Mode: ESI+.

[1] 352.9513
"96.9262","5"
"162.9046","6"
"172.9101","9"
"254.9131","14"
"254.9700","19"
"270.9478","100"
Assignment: Likely inorganic or metal-containing ion. Retention 28 s.

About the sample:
Source: Homo sapiens
Material: plasma
Method: QTOF positive mode
Title: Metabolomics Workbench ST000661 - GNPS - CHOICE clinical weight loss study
